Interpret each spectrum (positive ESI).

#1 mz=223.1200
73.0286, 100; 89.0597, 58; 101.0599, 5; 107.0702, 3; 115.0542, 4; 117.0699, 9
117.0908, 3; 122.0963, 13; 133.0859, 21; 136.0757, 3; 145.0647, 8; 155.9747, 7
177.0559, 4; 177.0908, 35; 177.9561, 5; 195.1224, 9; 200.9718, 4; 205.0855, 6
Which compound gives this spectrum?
Low-mass fragments fit 122.0963 C8H12N+, 117.0699 C9H9+, 89.0597 C4H9O2+, 73.0286 C3H5O2+. Elutes at 1.1 min.

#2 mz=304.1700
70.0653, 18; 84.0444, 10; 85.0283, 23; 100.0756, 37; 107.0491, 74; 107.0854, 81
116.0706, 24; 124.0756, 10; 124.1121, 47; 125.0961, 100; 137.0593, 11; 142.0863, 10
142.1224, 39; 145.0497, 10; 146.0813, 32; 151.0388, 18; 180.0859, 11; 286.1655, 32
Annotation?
Low-mass fragments fit 146.0813 C6H12NO3+, 142.0863 C7H12NO2+, 125.0961 C8H13O+, 124.1121 C8H14N+, 116.0706 C5H10NO2+, 107.0854 C8H11+, 85.0283 C4H5O2+, 84.0444 C4H6NO+, 70.0653 C4H8N+. Tentative formulas, best first: C21H22NO+ 0.41. Elutes at 1.1 min.

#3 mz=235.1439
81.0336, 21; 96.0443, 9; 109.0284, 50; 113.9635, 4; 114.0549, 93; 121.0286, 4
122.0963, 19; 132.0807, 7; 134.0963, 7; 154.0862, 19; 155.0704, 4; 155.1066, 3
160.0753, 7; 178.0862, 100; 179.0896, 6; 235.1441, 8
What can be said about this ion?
Best ion formula, uncertain: C13H19N2O2+. Confidence 0.84. Elutes at 1.1 min.
Peaks:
- 81.0336 C5H5O+
- 96.0443 C5H6NO+
- 109.0284 C6H5O2+
- 114.0549 C5H8NO2+
- 121.0286 C7H5O2+
- 122.0963 C8H12N+
- 132.0807 C9H10N+
- 134.0963 C9H12N+
- 154.0862 C8H12NO2+ (C5H7N lost)
- 160.0753 C10H10NO+ (C3H9NO lost)
- 178.0862 C10H12NO2+ (C3H7N lost)
- 235.1441 precursor

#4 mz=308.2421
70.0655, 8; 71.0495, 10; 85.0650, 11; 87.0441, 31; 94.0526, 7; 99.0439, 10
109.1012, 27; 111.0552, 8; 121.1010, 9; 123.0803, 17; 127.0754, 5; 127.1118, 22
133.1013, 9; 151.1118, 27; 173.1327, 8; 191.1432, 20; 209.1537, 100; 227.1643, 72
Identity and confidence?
Ion C15H34NO5+, likely [M+NH4]+ of C15H30O5; structure open. Confidence 0.76. Elutes at 1.1 min.
Peaks:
- 71.0495 C4H7O+
- 85.0650 C5H9O+
- 87.0441 C4H7O2+
- 99.0439 C5H7O2+
- 109.1012 C8H13+
- 121.1010 C9H13+
- 123.0803 C8H11O+
- 127.0754 C7H11O2+
- 127.1118 C8H15O+
- 133.1013 C10H13+
- 151.1118 C10H15O+
- 191.1432 C13H19O+
- 209.1537 C13H21O2+ (C2H13NO3 lost)
- 227.1643 C13H23O3+ (C2H11NO2 lost)

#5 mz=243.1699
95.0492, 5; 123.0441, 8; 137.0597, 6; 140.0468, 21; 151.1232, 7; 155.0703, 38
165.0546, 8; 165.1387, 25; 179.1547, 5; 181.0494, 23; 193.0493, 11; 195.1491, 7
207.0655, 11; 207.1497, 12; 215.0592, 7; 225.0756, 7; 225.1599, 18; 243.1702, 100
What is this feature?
Ion C12H23N2O3+, likely [M+H]+ of C12H22N2O3; structure open. A better scan would help confirm this. Confidence 0.89. Elutes at 1.1 min.
Peaks:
- 95.0492 C6H7O+
- 123.0441 C7H7O2+
- 140.0468 C7H8O3+•
- 151.1232 C9H15N2+ (C3H8O3 lost)
- 155.0703 C8H11O3+ (C4H12N2 lost)
- 165.1387 C10H17N2+ (C2H6O3 lost)
- 179.1547 C11H19N2+ (CH2O2 + H2O lost)
- 195.1491 C11H19N2O+ (CH4O2 lost)
- 207.1497 C12H19N2O+ (2 H2O lost)
- 225.1599 C12H21N2O2+ (H2O lost)
- 243.1702 precursor

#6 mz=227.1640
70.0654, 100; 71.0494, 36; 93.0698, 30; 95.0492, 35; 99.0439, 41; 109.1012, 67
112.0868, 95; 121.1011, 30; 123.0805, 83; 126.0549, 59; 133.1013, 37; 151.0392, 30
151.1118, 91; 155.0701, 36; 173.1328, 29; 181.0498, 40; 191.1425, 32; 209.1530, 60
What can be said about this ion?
Neutral losses: H2O to 209.1530, 2 H2O to 191.1425, 3 H2O to 173.1328. Low-mass fragments fit 151.1118 C10H15O+, 123.0805 C8H11O+, 121.1011 C9H13+, 109.1012 C8H13+, 95.0492 C6H7O+, 93.0698 C7H9+, 71.0494 C4H7O+. Elutes at 1.2 min.

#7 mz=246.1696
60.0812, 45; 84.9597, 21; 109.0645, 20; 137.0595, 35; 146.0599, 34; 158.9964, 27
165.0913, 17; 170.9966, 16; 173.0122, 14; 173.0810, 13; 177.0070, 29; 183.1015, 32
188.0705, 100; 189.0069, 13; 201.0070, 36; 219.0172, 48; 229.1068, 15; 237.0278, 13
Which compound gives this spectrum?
Best ion formula, uncertain: C12H24NO4+. Some main peaks are unassigned, so the spectrum may be mixed. Elutes at 1.2 min.

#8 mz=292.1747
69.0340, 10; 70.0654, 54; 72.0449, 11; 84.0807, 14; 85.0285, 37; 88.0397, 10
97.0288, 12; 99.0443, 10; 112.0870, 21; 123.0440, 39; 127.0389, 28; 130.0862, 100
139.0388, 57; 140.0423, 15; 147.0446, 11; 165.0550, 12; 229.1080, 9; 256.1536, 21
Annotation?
Best ion formula, uncertain: C13H26NO6+. Confidence 0.58. Elutes at 1.2 min.
Peaks:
- 69.0340 C4H5O+
- 70.0654 C4H8N+
- 72.0449 C3H6NO+
- 84.0807 C5H10N+
- 85.0285 C4H5O2+
- 88.0397 C3H6NO2+
- 97.0288 C5H5O2+
- 99.0443 C5H7O2+
- 123.0440 C7H7O2+
- 127.0389 C6H7O3+
- 130.0862 C6H12NO2+
- 139.0388 C7H7O3+
- 147.0446 C9H7O2+
- 229.1080 C11H17O5+ (C2H9NO lost)
- 256.1536 C13H22NO4+ (2 H2O lost)

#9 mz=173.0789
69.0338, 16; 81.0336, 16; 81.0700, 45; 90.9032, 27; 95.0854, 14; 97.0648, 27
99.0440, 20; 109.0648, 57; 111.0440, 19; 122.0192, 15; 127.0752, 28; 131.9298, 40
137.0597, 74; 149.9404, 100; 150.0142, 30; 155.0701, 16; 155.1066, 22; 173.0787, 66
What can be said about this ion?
Best ion formula, uncertain: C6H14NaO4+. A better scan would help confirm this. Elutes at 1.2 min.

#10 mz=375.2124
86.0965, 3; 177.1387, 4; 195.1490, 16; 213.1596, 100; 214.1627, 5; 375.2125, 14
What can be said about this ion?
Best ion formula, uncertain: C17H31N2O7+. Confidence 0.68. Elutes at 1.3 min.
Structure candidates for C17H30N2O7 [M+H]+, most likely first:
- CC(=O)N1C(C)(C)CC(=NOC2OC(CO)C(O)C(O)C2O)CC1(C)C, p=20%
- something else, p=80%
Peaks:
- 177.1387 C11H17N2+
- 195.1490 C11H19N2O+
- 213.1596 C11H21N2O2+
- 375.2125 precursor

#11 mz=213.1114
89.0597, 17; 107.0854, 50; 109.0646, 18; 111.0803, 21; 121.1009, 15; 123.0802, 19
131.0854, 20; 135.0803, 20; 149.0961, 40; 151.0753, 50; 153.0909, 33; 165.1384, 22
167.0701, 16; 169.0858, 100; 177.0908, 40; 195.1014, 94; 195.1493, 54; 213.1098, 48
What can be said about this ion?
Best ion formula, uncertain: C11H17O4+. A better scan would help confirm this. Confidence 0.90. Elutes at 1.3 min.
Peaks:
- 89.0597 C4H9O2+
- 107.0854 C8H11+
- 109.0646 C7H9O+
- 111.0803 C7H11O+
- 121.1009 C9H13+ (C2H4O4 lost)
- 123.0802 C8H11O+ (C3H6O3 lost)
- 131.0854 C10H11+ (CH6O4 lost)
- 135.0803 C9H11O+ (C2H6O3 lost)
- 149.0961 C10H13O+ (CH2O2 + H2O lost)
- 151.0753 C9H11O2+ (C2H6O2 lost)
- 153.0909 C9H13O2+ (C2H4O2 lost)
- 167.0701 C9H11O3+ (C2H6O lost)
- 169.0858 C9H13O3+ (C2H4O lost)
- 177.0908 C11H13O2+ (2 H2O lost)
- 195.1014 C11H15O3+ (H2O lost)
- 213.1098 precursor

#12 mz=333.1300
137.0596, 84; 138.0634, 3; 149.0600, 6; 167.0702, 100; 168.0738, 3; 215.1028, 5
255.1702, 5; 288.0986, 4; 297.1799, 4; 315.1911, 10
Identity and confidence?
Best ion formula, uncertain: C16H22NaO6+. This ion alone may not settle the call. Confidence 0.60. Elutes at 1.3 min.
Peaks:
- 137.0596 C8H9O2+
- 149.0600 C9H9O2+
- 167.0702 C9H11O3+

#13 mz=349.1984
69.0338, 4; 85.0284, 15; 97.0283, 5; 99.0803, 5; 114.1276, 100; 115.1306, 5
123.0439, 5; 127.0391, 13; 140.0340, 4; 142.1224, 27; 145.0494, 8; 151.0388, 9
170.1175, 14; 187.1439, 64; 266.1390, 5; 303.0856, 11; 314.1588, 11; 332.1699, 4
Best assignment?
Low-mass fragments fit 127.0391 C6H7O3+, 114.1276 C7H16N+, 85.0284 C4H5O2+. Tentative formulas, best first: C15H29N2O7+ 0.41. Elutes at 1.3 min.

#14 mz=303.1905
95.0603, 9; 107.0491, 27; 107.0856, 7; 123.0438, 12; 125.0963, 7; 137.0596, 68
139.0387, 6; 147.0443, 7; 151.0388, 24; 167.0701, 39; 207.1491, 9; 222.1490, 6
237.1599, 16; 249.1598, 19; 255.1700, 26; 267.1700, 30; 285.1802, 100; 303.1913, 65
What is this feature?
Best ion formula, uncertain: C14H27N2O5+. This spectrum alone may not be enough to confirm it. Confidence 0.59. Elutes at 1.3 min.
Peaks:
- 95.0603 C5H7N2+
- 107.0491 C7H7O+
- 107.0856 C8H11+
- 123.0438 C7H7O2+
- 125.0963 C8H13O+
- 137.0596 C8H9O2+
- 139.0387 C7H7O3+
- 147.0443 C9H7O2+
- 151.0388 C8H7O3+
- 207.1491 C12H19N2O+ (C2H8O4 lost)
- 222.1490 C13H20NO2+ (CH7NO3 lost)
- 237.1599 C13H21N2O2+ (CH6O3 lost)
- 249.1598 C14H21N2O2+ (3 H2O lost)
- 255.1700 C13H23N2O3+ (CH4O2 lost)
- 267.1700 C14H23N2O3+ (2 H2O lost)
- 285.1802 C14H25N2O4+ (H2O lost)
- 303.1913 precursor

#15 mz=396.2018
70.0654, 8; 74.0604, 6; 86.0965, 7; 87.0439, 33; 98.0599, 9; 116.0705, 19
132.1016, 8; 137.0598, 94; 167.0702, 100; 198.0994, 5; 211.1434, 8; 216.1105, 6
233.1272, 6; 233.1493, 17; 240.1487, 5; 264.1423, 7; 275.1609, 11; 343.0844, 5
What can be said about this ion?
Best ion formula, uncertain: C20H30NO7+. Confidence 0.78. Elutes at 1.3 min.
Peaks:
- 87.0439 C4H7O2+
- 137.0598 C8H9O2+
- 167.0702 C9H11O3+

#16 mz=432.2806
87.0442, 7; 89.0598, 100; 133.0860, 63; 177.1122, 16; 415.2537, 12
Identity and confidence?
Likely Nonaethylene glycol, OCCOCCOCCOCCOCCOCCOCCOCCOCCO (C18H38O10, [M+NH4]+). Class: Organooxygen compounds. Confidence 0.88. Elutes at 1.4 min.
Structure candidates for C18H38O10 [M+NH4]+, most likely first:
- Nonaethylene glycol, OCCOCCOCCOCCOCCOCCOCCOCCOCCO, p=88%
- something else, p=12%
Peaks:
- 87.0442 C4H7O2+
- 89.0598 C4H9O2+ from *CCOCCO
- 133.0860 C6H13O3+ from *CCOCCOCCO
- 177.1122 C8H17O4+ from *CCOCCOCCOCCO
- 415.2537 C18H39O10+ (NH3 lost)

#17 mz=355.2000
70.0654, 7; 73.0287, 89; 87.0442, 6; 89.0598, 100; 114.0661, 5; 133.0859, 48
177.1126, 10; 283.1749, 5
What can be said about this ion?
Low-mass fragments fit 133.0859 C6H13O3+, 114.0661 C4H8N3O+, 89.0598 C4H9O2+, 87.0442 C4H7O2+, 73.0287 C3H5O2+, 70.0654 C4H8N+. Elutes at 1.4 min.

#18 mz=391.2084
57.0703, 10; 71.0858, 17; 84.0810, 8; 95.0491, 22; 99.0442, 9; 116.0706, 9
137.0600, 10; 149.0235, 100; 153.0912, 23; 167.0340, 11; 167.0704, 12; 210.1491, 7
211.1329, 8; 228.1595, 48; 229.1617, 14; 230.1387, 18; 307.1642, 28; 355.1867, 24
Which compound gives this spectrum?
Ion C20H32NaO6+, likely [M+Na]+ of C20H32O6; structure open. Confidence 0.75. Elutes at 1.4 min.
Peaks:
- 57.0703 C4H9+
- 71.0858 C5H11+
- 95.0491 C6H7O+
- 99.0442 C5H7O2+
- 137.0600 C8H9O2+
- 149.0235 C8H5O3+
- 153.0912 C9H13O2+
- 167.0340 C8H7O4+
- 167.0704 C9H11O3+
- 211.1329 C12H19O3+

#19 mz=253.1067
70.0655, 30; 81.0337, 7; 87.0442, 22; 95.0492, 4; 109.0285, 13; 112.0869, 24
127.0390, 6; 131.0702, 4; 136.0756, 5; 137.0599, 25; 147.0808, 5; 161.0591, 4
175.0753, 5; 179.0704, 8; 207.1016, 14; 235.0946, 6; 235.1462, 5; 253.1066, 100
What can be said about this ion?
Neutral losses: CH2O2 to 207.1016, C2H8NO4P to 112.0869. Low-mass fragments fit 136.0756 C8H10NO+, 131.0702 C6H11O3+, 127.0390 C6H7O3+, 112.0869 C5H10N3+, 109.0285 C6H5O2+, 95.0492 C6H7O+, 87.0442 C4H7O2+, 81.0337 C5H5O+, 70.0655 C4H8N+. Tentative formulas, best first: C7H18N4O4P+ 0.12. Elutes at 1.5 min.

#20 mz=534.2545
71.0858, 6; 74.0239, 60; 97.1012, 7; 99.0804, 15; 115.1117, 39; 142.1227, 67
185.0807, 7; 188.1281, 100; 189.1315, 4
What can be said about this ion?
Tentative formulas, best first: C24H40NO12+ 0.88. Assuming C24H40NO12+: peaks explained: 188.1281 C9H18NO3+, 185.0807 C9H13O4+, 115.1117 C7H15O+, 99.0804 C6H11O+, 97.1012 C7H13+, 71.0858 C5H11+. Elutes at 1.5 min.

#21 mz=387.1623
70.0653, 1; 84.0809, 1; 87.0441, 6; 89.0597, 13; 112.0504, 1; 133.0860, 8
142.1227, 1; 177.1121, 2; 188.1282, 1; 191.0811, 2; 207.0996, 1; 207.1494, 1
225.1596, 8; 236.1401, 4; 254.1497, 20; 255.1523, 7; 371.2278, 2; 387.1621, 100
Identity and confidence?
Low-mass fragments fit 142.1227 C8H16NO+, 133.0860 C6H13O3+, 112.0504 C4H6N3O+, 89.0597 C4H9O2+, 87.0441 C4H7O2+, 84.0809 C5H10N+, 70.0653 C4H8N+. Tentative formulas, best first: C14H23N6O7+ 0.15. Elutes at 1.5 min.

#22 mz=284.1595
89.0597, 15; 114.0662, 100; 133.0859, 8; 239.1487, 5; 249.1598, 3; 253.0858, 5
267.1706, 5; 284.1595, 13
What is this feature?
Low-mass fragments fit 133.0859 C6H13O3+, 114.0662 C4H8N3O+, 89.0597 C4H9O2+. Tentative formulas, best first: C13H22N3O4+ 0.36. Elutes at 1.5 min.

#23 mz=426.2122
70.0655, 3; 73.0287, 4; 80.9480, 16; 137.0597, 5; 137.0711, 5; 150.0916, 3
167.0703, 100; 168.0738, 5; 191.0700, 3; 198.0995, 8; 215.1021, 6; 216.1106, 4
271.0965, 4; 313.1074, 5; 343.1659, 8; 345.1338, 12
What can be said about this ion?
Ion C21H32NO8+, likely [M+NH4]+ of C21H28O8; structure open. A better scan would help confirm this. Confidence 0.91. Elutes at 1.6 min.
Peaks:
- 137.0597 C8H9O2+
- 167.0703 C9H11O3+
- 313.1074 C18H17O5+
- 345.1338 C19H21O6+ (C2H11NO2 lost)

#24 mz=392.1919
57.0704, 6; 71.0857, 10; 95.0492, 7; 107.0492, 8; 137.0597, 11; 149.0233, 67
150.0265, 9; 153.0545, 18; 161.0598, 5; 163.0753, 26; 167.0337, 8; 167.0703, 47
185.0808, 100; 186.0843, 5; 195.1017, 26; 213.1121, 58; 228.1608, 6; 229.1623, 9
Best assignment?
[M+NH4]+ of C17H26O9; a weak lead is Dihydrosyringin, COc1cc(CCCO)cc(OC)c1OC1OC(CO)C(O)C(O)C1O or something close to it. Confidence 0.51. Elutes at 1.6 min.
Structure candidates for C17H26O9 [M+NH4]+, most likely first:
- Dihydrosyringin, COc1cc(CCCO)cc(OC)c1OC1OC(CO)C(O)C(O)C1O, p=33%
- something else, p=67%
Peaks:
- 57.0704 C4H9+
- 71.0857 C5H11+
- 95.0492 C6H7O+
- 107.0492 C7H7O+
- 137.0597 C8H9O2+
- 149.0233 C8H5O3+
- 153.0545 C8H9O3+
- 161.0598 C10H9O2+
- 163.0753 C10H11O2+
- 167.0337 C8H7O4+
- 167.0703 C9H11O3+
- 185.0808 C9H13O4+
- 195.1017 C11H15O3+
- 213.1121 C11H17O4+

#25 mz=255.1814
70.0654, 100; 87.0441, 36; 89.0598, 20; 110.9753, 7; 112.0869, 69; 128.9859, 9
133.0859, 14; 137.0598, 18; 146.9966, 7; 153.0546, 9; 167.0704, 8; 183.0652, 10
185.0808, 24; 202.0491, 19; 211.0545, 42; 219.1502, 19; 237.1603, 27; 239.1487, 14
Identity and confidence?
Best ion formula, uncertain: C12H23N4O2+. This ion alone may not settle the call. Confidence 0.84. Elutes at 1.6 min.
Peaks:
- 70.0654 C4H8N+
- 87.0441 C4H7O2+
- 112.0869 C5H10N3+
- 137.0598 C8H9O2+

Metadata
Source given for the study: environmental samples
Mass spectrometer: Q Exactive
Study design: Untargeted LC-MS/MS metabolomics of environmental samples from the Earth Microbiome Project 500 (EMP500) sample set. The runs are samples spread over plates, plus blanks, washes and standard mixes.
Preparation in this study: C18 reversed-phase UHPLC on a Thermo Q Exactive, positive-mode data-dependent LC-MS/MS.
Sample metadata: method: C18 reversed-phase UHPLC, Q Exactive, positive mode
Project: EMP 500 Metabolomics
Keywords: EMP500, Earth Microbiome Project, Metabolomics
